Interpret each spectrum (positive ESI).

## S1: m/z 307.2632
(57.070, 0.10) <C4H9+>
(67.055, 0.19) <C5H7+>
(69.070, 0.09) <C5H9+>
(71.086, 0.09) <C5H11+>
(79.054, 0.08) <C6H7+>
(81.070, 0.28) <C6H9+>
(83.086, 0.08) <C6H11+>
(93.070, 0.09) <C7H9+>
(95.086, 0.31) <C7H11+>
(99.080, 0.06) <C6H11O+>
(105.033, 0.50) <C7H5O+>
(105.070, 0.09) <C8H9+>
(107.086, 0.10) <C8H11+>
(109.101, 0.18) <C8H13+>
(119.085, 0.08) <C9H11+>
(121.101, 0.11) <C9H13+>
(123.080, 0.14) <C8H11O+>
(123.117, 0.07) <C9H15+>
(133.101, 0.07) <C10H13+>
(135.117, 0.09) <C10H15+>
(145.101, 0.06) <C11H13+>
(149.060, 0.22)
(151.075, 0.11) <C9H11O2+>
(163.075, 1.00)
(165.091, 0.14) <C10H13O2+>
(289.177, 0.09)
(289.253, 0.07) <C20H33O+ (loss of H2O)>
(307.263, 0.27) <C20H35O2+ precursor>
What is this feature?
Ion formula C20H35O2+; adduct and structure open. It comes off at 6.3 min.

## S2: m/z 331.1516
(55.055, 0.03) <C4H7+>
(69.070, 0.06) <C5H9+>
(74.988, 0.03)
(81.070, 0.05) <C6H9+>
(83.086, 0.04) <C6H11+>
(95.086, 0.08) <C7H11+>
(96.105, 0.03)
(105.020, 0.03)
(107.086, 0.04) <C8H11+>
(109.065, 0.05) <C7H9O+>
(119.085, 0.04) <C9H11+>
(135.081, 0.03) <C9H11O+>
(159.117, 0.04) <C12H15+>
(176.120, 0.03) <C12H16O+•>
(203.065, 0.11)
(313.216, 0.04)
(315.172, 0.03)
(331.151, 1.00) <C17H24NaO5+ precursor>
Which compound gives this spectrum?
Likely formula C17H24O5 ([M+Na]+, ion C17H24NaO5+). A better scan would help confirm this. It comes off at 6.3 min.

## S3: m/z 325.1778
(57.070, 0.07) <C4H9+>
(67.055, 0.08) <C5H7+>
(69.070, 0.07) <C5H9+>
(71.086, 0.05) <C5H11+>
(79.054, 0.04) <C6H7+>
(81.070, 0.14) <C6H9+>
(83.086, 0.05) <C6H11+>
(85.101, 0.05) <C6H13+>
(93.070, 0.07) <C7H9+>
(95.085, 0.15) <C7H11+>
(97.065, 0.07) <C6H9O+>
(97.101, 0.07) <C7H13+>
(98.984, 0.20) <H4O4P+>
(99.080, 0.04) <C6H11O+>
(105.033, 0.08) <C7H5O+>
(107.085, 0.05) <C8H11+>
(109.101, 0.10) <C8H13+>
(110.984, 0.05) <CH4O4P+>
(113.096, 0.05) <C7H13O+>
(119.086, 0.04) <C9H11+>
(121.101, 0.09) <C9H13+>
(123.117, 0.04) <C9H15+>
(135.117, 0.06) <C10H15+>
(138.979, 0.36) <C2H4O5P+>
(156.990, 1.00) <C2H6O6P+>
(213.052, 0.36) <C6H14O6P+>
(289.253, 0.06)
(307.263, 0.21)
What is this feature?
Likely formula C14H29O6P ([M+H]+, ion C14H30O6P+). A better scan would help confirm this. It comes off at 6.3 min.

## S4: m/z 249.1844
(57.070, 0.20) <C4H9+>
(71.086, 0.02)
(79.055, 0.02)
(81.070, 0.05) <C6H9+>
(93.070, 0.03) <C7H9+>
(95.085, 0.05) <C7H11+>
(97.065, 0.03)
(105.034, 0.04) <C7H5O+>
(105.070, 0.03) <C8H9+>
(107.085, 0.02)
(109.065, 0.02)
(109.101, 0.02)
(119.086, 0.04) <C9H11+>
(121.101, 0.03) <C9H13+>
(133.101, 0.04) <C10H13+>
(137.060, 0.08) <C8H9O2+>
(137.096, 0.08) <C9H13O+>
(147.117, 0.04) <C11H15+>
(149.059, 0.03) <C9H9O2+>
(161.133, 0.03)
(175.111, 0.02)
(191.107, 0.03)
(193.122, 0.65) <C12H17O2+ (loss of C4H8)>
(197.012, 0.06)
(231.210, 0.05)
(249.185, 1.00) <C16H25O2+ precursor>
What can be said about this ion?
Tentatively 3',5'-Bis(tert-butyl)-4'-hydroxyacetophenone, CC(=O)c1cc(C(C)(C)C)c(O)c(C(C)(C)C)c1 (C16H24O2, [M+H]+). It comes off at 6.4 min.
Ranked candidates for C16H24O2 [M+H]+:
3',5'-Bis(tert-butyl)-4'-hydroxyacetophenone, CC(=O)c1cc(C(C)(C)C)c(O)c(C(C)(C)C)c1, p=0.62
other, p=0.38

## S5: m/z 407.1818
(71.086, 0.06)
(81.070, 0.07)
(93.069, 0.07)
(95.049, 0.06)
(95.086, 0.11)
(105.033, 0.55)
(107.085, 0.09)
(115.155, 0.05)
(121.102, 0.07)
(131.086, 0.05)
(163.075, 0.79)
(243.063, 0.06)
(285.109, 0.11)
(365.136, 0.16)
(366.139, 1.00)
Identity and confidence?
Neutral losses: C3H6 to 365.136. Fragments with one fitting formula: 131.086 C10H11+, 121.102 C9H13+, 107.085 C8H11+, 95.086 C7H11+, 95.049 C6H7O+, 93.069 C7H9+, 81.070 C6H9+, 71.086 C5H11+. No confident formula. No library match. It comes off at 6.4 min.

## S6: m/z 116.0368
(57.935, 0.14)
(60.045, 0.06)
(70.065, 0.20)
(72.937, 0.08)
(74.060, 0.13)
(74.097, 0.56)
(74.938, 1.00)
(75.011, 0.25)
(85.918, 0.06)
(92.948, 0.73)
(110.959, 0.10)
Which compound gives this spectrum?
No confident formula. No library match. It comes off at 6.4 min.

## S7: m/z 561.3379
(57.070, 0.28) <C4H9+>
(71.086, 0.39) <C5H11+>
(73.029, 0.09) <C3H5O2+>
(73.065, 0.07) <C4H9O+>
(80.054, 0.08)
(81.070, 0.07) <C6H9+>
(87.044, 0.34) <C4H7O2+>
(89.060, 1.00)
(93.070, 0.16) <C7H9+>
(95.049, 0.10) <C6H7O+>
(107.086, 0.08) <C8H11+>
(109.064, 0.07) <C7H9O+>
(109.100, 0.06)
(121.065, 0.28) <C8H9O+>
(131.070, 0.06) <C6H11O3+>
(133.086, 0.42)
(165.091, 0.11) <C10H13O2+>
(177.112, 0.08)
(184.173, 0.06)
(193.120, 0.09) <C10H18NaO2+>
(233.190, 0.09) <C16H25O+>
(275.125, 0.18) <C14H20NaO4+>
(333.070, 0.06)
(345.204, 0.39) <C19H30NaO4+>
(361.200, 0.08) <C21H29O5+>
(403.247, 0.07) <C24H35O5+>
(445.254, 0.07)
(561.337, 0.20) <C30H50NaO8+ precursor>
Best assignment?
Likely formula C30H50O8 ([M+Na]+, ion C30H50NaO8+). A better scan would help confirm this. It comes off at 6.4 min.

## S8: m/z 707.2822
(55.055, 0.05) <C4H7+>
(71.086, 0.05) <C5H11+>
(73.029, 0.06) <C3H5O2+>
(87.044, 0.07) <C4H7O2+>
(89.060, 0.23)
(105.034, 0.30) <C7H5O+>
(117.030, 0.05)
(121.101, 0.05) <C9H13+>
(125.097, 0.07)
(133.086, 0.11)
(275.201, 0.06) <C18H27O2+>
(299.730, 0.05)
(365.136, 1.00) <C20H22NaO5+>
(482.589, 0.05)
(638.212, 0.05)
(648.271, 0.06)
Annotation?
Best ion formula, uncertain: C40H44NaO10+. A better scan would help confirm this. It comes off at 6.4 min.

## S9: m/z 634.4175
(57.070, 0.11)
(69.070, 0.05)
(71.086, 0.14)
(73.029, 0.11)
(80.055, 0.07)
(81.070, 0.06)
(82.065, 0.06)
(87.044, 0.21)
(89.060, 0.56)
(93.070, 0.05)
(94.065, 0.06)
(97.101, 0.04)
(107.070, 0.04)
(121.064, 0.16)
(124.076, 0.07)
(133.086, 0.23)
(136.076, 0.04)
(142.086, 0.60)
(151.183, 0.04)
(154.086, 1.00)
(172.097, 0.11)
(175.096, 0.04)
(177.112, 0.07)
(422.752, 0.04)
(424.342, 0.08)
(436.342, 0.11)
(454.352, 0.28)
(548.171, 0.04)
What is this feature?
Fragments with one fitting formula: 172.097 C8H14NO3+, 154.086 C8H12NO2+, 142.086 C7H12NO2+, 133.086 C6H13O3+, 124.076 C7H10NO+, 121.064 C8H9O+, 94.065 C6H8N+, 89.060 C4H9O2+, 87.044 C4H7O2+, 82.065 C5H8N+, 81.070 C6H9+, 73.029 C3H5O2+, 71.086 C5H11+, 69.070 C5H9+, 57.070 C4H9+. Ranked ion formulas (unconfirmed): C32H60NO11+, score 0.15. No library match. It comes off at 6.4 min.

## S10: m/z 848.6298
(57.034, 0.09) <C3H5O+>
(59.050, 1.00) <C3H7O+>
(115.075, 0.05) <C6H11O2+>
(117.091, 0.35) <C6H13O2+>
(175.133, 0.16) <C9H19O3+>
(233.174, 0.03)
Which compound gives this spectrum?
[M+NH4]+ of C42H86O15, probably CC(O)COC(C)COC(C)COC(C)COC(C)COC(C)COC(C)COC(C)COC(C)COC(C)COC(C)COC(C)COC(C)COC(C)CO. It comes off at 6.5 min.
Ranked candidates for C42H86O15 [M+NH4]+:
CC(O)COC(C)COC(C)COC(C)COC(C)COC(C)COC(C)COC(C)COC(C)COC(C)COC(C)COC(C)COC(C)COC(C)CO, p=0.80
other, p=0.20

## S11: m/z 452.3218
(55.055, 0.07) <C4H7+>
(57.070, 0.15) <C4H9+ (*CCCC)>
(73.065, 0.04) <C4H9O+ (*OCCCC)>
(83.049, 0.03)
(83.086, 0.05) <C6H11+>
(89.060, 1.00) <C4H9O2+>
(101.096, 0.18) <C6H13O+ (*CCOCCCC)>
(107.070, 0.26) <C4H11O3+>
(111.044, 0.16) <C6H7O2+>
(145.122, 0.73) <C8H17O2+ (*CCOCCOCCCC)>
(155.070, 0.91) <C8H11O3+>
(157.086, 0.18) <C8H13O3+>
(163.133, 0.98) <C8H19O3+ (*OCCOCCOCCCC)>
(173.081, 0.17) <C8H13O4+>
(217.107, 0.36) <C10H17O5+>
(255.159, 0.23)
(261.134, 0.10)
(273.170, 0.12)
(317.195, 0.45)
(331.150, 0.04)
What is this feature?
[M+NH4]+ of C22H42O8, probably Bis[2-(2-butoxyethoxy)ethyl] hexandioate, CCCCOCCOCCOC(=O)CCCCC(=O)OCCOCCOCCCC. It comes off at 6.5 min.
Ranked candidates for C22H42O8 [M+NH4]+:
Bis[2-(2-butoxyethoxy)ethyl] hexandioate, CCCCOCCOCCOC(=O)CCCCC(=O)OCCOCCOCCCC, p=0.71
bis[2-(2-butoxyethoxy)ethyl] 2-propylpropanedioate, CCCCOCCOCCOC(=O)C(CCC)C(=O)OCCOCCOCCCC, p=0.03
other, p=0.26

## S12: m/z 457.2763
(55.055, 0.06) <C4H7+>
(57.070, 0.05) <C4H9+>
(67.055, 0.03) <C5H7+>
(69.070, 0.05) <C5H9+>
(71.086, 0.09) <C5H11+>
(79.054, 0.03) <C6H7+>
(81.070, 0.07) <C6H9+>
(83.086, 0.06) <C6H11+>
(89.060, 0.04) <C4H9O2+>
(93.070, 0.04) <C7H9+>
(95.085, 0.07) <C7H11+>
(97.101, 0.05) <C7H13+>
(99.080, 0.07) <C6H11O+>
(105.033, 0.17) <C7H5O+>
(105.070, 0.04) <C8H9+>
(107.085, 0.07) <C8H11+>
(109.101, 0.07) <C8H13+>
(119.085, 0.04) <C9H11+>
(125.096, 0.08) <C8H13O+>
(145.102, 0.03) <C11H13+>
(147.117, 0.04) <C11H15+>
(149.060, 0.20) <C9H9O2+>
(163.112, 0.04) <C11H15O+>
(183.117, 0.03) <C14H15+>
(247.133, 0.06) <C15H19O3+>
(265.142, 0.07)
(291.159, 0.15)
(457.276, 1.00) <C22H42NaO8+ precursor>
Identity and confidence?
Tentatively Bis[2-(2-butoxyethoxy)ethyl] hexandioate, CCCCOCCOCCOC(=O)CCCCC(=O)OCCOCCOCCCC (C22H42O8, [M+Na]+). This ion alone may not settle the call. It comes off at 6.5 min.

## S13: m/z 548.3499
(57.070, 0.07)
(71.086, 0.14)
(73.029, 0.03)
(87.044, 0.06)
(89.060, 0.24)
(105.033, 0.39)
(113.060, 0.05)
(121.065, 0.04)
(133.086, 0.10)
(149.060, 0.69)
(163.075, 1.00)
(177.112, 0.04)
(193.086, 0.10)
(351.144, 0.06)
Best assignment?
Fragments with one fitting formula: 133.086 C6H13O3+, 89.060 C4H9O2+, 87.044 C4H7O2+, 71.086 C5H11+, 57.070 C4H9+. No confident formula. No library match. It comes off at 6.5 min.

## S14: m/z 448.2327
(105.033, 0.39) <C7H5O+>
(149.060, 0.72) <C9H9O2+>
(163.075, 1.00) <C10H11O2+>
What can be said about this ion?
Likely formula C24H30O7 ([M+NH4]+, ion C24H34NO7+). Class: Benzene and substituted derivatives. It comes off at 6.5 min.

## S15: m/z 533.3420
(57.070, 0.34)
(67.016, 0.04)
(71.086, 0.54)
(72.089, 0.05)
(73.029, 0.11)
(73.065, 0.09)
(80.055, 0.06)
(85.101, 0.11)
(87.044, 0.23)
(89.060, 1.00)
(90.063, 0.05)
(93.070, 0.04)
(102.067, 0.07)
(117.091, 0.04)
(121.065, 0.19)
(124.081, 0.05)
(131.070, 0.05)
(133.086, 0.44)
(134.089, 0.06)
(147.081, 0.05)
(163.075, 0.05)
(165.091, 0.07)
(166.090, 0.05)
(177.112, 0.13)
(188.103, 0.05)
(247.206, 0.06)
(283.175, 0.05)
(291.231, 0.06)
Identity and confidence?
Fragments with one fitting formula: 165.091 C10H13O2+, 133.086 C6H13O3+, 131.070 C6H11O3+, 121.065 C8H9O+, 89.060 C4H9O2+, 87.044 C4H7O2+, 85.101 C6H13+, 73.065 C4H9O+, 73.029 C3H5O2+, 71.086 C5H11+, 57.070 C4H9+. Ranked ion formulas (unconfirmed): C26H49N2O9+, score 0.16. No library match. It comes off at 6.5 min.

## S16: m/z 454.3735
(55.055, 0.04)
(57.070, 0.37) <C4H9+>
(69.070, 0.04) <C5H9+>
(71.086, 0.32) <C5H11+>
(73.065, 0.03)
(83.086, 0.04) <C6H11+>
(85.101, 0.37) <C6H13+>
(87.044, 0.04)
(89.060, 1.00) <C4H9O2+>
(95.085, 0.03)
(97.101, 0.07) <C7H13+>
(99.117, 0.06) <C7H15+>
(105.033, 0.03)
(117.091, 0.04) <C6H13O2+>
(133.086, 0.48) <C6H13O3+>
(142.086, 0.04)
(177.112, 0.15) <C8H17O4+>
(195.124, 0.03)
(243.232, 0.03)
(283.176, 0.10)
(331.149, 0.06)
(332.155, 0.14)
(437.348, 0.16) <C23H49O7+ (loss of NH3)>
Identity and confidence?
[M+NH4]+ of C23H48O7; a weak lead is CCCCCCCCCCCOCCOCCOCCOCCOCCOCCO or something close to it. It comes off at 6.5 min.
Ranked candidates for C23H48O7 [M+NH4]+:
CCCCCCCCCCCOCCOCCOCCOCCOCCOCCO, p=0.66
other, p=0.34

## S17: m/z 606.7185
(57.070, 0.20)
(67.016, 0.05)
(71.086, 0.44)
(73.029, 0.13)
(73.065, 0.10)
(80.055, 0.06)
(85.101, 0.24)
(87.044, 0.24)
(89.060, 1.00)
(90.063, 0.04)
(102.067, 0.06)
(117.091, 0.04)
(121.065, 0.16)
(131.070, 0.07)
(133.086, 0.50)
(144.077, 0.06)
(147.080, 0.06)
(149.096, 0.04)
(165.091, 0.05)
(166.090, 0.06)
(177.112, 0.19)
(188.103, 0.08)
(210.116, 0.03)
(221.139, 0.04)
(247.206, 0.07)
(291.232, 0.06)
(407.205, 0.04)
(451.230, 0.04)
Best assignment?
Fragments with one fitting formula: 165.091 C10H13O2+, 144.077 C5H10N3O2+, 133.086 C6H13O3+, 131.070 C6H11O3+, 121.065 C8H9O+, 89.060 C4H9O2+, 87.044 C4H7O2+, 85.101 C6H13+, 73.065 C4H9O+, 73.029 C3H5O2+, 71.086 C5H11+, 57.070 C4H9+. No confident formula. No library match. It comes off at 6.5 min.

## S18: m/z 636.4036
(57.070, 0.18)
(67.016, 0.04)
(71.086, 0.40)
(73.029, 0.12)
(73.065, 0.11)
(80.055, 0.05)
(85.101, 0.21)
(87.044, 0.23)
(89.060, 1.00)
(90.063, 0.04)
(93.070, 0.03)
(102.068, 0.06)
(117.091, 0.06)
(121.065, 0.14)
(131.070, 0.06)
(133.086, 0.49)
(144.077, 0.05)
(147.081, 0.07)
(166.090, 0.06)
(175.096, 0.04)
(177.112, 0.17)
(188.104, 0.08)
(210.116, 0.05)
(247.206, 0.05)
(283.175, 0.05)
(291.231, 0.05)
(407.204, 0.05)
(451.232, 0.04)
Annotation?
Fragments with one fitting formula: 133.086 C6H13O3+, 131.070 C6H11O3+, 121.065 C8H9O+, 117.091 C6H13O2+, 89.060 C4H9O2+, 87.044 C4H7O2+, 85.101 C6H13+, 73.065 C4H9O+, 73.029 C3H5O2+, 71.086 C5H11+, 57.070 C4H9+. Ranked ion formulas (unconfirmed): C35H59NO7P+, score 0.09. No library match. It comes off at 6.5 min.

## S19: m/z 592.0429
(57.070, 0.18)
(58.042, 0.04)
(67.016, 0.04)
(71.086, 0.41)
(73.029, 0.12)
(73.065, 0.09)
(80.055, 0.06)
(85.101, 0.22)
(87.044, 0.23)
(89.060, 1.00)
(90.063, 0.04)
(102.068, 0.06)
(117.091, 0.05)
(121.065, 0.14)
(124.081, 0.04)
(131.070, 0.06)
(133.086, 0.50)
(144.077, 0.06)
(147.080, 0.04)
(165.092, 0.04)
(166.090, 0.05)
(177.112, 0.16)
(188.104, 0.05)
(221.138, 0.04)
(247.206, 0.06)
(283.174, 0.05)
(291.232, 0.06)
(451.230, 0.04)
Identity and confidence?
Fragments with one fitting formula: 144.077 C5H10N3O2+, 133.086 C6H13O3+, 131.070 C6H11O3+, 121.065 C8H9O+, 117.091 C6H13O2+, 89.060 C4H9O2+, 87.044 C4H7O2+, 85.101 C6H13+, 73.065 C4H9O+, 73.029 C3H5O2+, 71.086 C5H11+, 57.070 C4H9+. Ranked ion formulas (unconfirmed): C20H18NO20+, score 0.08. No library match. It comes off at 6.5 min.

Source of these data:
Instrument: Q Exactive
Run details: method: C18 reversed-phase, positive mode, Q Exactive DDA; run type: blank
Project: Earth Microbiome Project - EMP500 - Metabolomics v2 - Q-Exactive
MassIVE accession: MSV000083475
